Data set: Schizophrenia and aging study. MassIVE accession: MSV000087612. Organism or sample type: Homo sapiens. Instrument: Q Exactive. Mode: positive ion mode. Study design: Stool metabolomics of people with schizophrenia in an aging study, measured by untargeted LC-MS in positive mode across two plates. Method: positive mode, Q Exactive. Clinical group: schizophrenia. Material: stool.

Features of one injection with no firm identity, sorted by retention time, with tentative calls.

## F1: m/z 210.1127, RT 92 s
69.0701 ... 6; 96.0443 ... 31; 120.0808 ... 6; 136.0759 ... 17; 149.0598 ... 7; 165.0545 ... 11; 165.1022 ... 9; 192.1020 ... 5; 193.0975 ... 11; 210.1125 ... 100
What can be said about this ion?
C11H16NO3+; most likely C11H15NO3 as [M+H]+. No structure assigned. Estimated probability 0.81.
Annotated peaks: 69.0701 C5H9+ (C6H7NO3 lost); 96.0443 C5H6NO+ (C6H10O2 lost); 120.0808 C8H10N+ (C3H6O3 lost); 136.0759 C8H10NO+ (C3H6O2 lost); 149.0598 C9H9O2+ (C2H7NO lost); 165.0545 C9H9O3+ (C2H7N lost); 192.1020 C11H14NO2+ (H2O lost); 210.1125 precursor
Possible structures for C11H15NO3 [M+H]+ (probability): 20% Tyrosine ethyl ester, CCOC(=O)C(N)Cc1ccc(O)cc1; 3% 6-(4-oxo-1-pyridinyl)hexanoic acid, O=C(O)CCCCCn1ccc(=O)cc1; 77% none of these

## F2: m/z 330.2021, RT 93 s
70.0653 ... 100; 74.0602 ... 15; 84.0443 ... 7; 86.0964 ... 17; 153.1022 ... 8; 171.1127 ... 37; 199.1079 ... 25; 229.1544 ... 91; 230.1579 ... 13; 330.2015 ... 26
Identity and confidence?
C15H28N3O5+; most likely C15H27N3O5 as [M+H]+. No structure assigned. Likely class: Carboxylic acids and derivatives. Estimated probability 0.99.
Annotated peaks: 70.0653 C4H8N+; 74.0602 C3H8NO+; 84.0443 C4H6NO+; 86.0964 C5H12N+; 153.1022 C8H13N2O+ (C7H15NO4 lost); 171.1127 C8H15N2O2+ (C7H13NO3 lost); 199.1079 C9H15N2O3+ (C6H13NO2 lost); 229.1544 C11H21N2O3+ (C4H7NO2 lost); 330.2015 precursor
Possible structures for C15H27N3O5 [M+H]+ (probability): 27% Thr-Pro-Ile, CCC(C)C(NC(=O)C1CCCN1C(=O)C(N)C(C)O)C(=O)O; 15% Thr-Pro-Leu, CC(C)CC(NC(=O)C1CCCN1C(=O)C(N)C(C)O)C(=O)O; 58% none of these

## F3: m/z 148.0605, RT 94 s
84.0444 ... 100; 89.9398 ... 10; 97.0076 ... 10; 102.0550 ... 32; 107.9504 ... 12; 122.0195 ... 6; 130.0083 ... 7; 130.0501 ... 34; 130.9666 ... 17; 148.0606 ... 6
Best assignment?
[M+H]+ of C5H9NO4; a weak lead is glutamic acid, NC(CCC(=O)O)C(=O)O or something close to it. Likely class: Carboxylic acids and derivatives. Estimated probability 0.68.
Annotated peaks: 84.0444 C4H6NO+ (CH2O2 + H2O lost); 102.0550 C4H8NO2+ (CH2O2 lost); 130.0501 C5H8NO3+ (H2O lost); 148.0606 precursor
Possible structures for C5H9NO4 [M+H]+ (probability): 47% glutamic acid, NC(CCC(=O)O)C(=O)O; 53% none of these

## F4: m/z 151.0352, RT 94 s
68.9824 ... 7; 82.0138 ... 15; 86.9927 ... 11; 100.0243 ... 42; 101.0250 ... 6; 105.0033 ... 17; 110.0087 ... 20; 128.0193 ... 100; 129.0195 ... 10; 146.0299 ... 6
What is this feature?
Reads as magnesium adduct ion (MgC5H7N2O2+). Estimated probability 0.79.

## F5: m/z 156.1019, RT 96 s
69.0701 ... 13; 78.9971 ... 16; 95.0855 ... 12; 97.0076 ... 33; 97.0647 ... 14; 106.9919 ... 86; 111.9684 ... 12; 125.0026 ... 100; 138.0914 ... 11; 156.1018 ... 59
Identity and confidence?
C8H14NO2+; most likely C8H13NO2 as [M+H]+. No structure assigned. Much of the strong signal is not assigned to this ion.

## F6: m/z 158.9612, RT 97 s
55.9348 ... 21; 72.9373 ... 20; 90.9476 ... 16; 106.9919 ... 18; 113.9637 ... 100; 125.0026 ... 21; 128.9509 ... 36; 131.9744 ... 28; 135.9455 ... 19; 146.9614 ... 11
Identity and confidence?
Reads as inorganic or metal-containing ion. Estimated probability 0.80.

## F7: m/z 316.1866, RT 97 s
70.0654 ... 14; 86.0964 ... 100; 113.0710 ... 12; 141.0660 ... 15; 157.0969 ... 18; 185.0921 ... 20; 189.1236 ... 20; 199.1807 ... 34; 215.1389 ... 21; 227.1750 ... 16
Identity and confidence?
C14H26N3O5+; most likely C14H25N3O5 as [M+H]+. No structure assigned. Estimated probability 0.89.
Annotated peaks: 70.0654 C4H8N+; 86.0964 C5H12N+; 113.0710 C5H9N2O+; 141.0660 C6H9N2O2+ (C8H17NO3 lost); 157.0969 C7H13N2O2+ (C7H13NO3 lost); 185.0921 C8H13N2O3+ (C6H13NO2 lost); 189.1236 C8H17N2O3+ (C6H9NO2 lost); 199.1807 C11H23N2O+ (C3H3NO4 lost); 215.1389 C10H19N2O3+ (C4H7NO2 lost); 227.1750 C12H23N2O2+ (C2H3NO3 lost)
Possible structures for C14H25N3O5 [M+H]+ (probability): 6% CC=C(N)C(=O)NC(C(=O)NC(C(=O)O)C(C)CC)C(C)O (in silico); 5% CC=C(N)C(=O)NC(C(=O)NC(CC(C)C)C(=O)O)C(C)O (in silico); 4% CC=C(NC(=O)C(N)C(C)O)C(=O)NC(CC(C)C)C(=O)O (in silico); 85% none of these

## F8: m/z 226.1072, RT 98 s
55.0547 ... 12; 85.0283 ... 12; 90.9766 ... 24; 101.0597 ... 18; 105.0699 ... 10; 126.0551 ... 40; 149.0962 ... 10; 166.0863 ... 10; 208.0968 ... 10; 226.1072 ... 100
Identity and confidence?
Mass differences fit H2O to 208.0968, C2H4O2 to 166.0863. Fragments with one fitting formula: 149.0962 C10H13O+, 126.0551 C6H8NO2+, 105.0699 C8H9+, 101.0597 C5H9O2+, 85.0283 C4H5O2+, 55.0547 C4H7+.
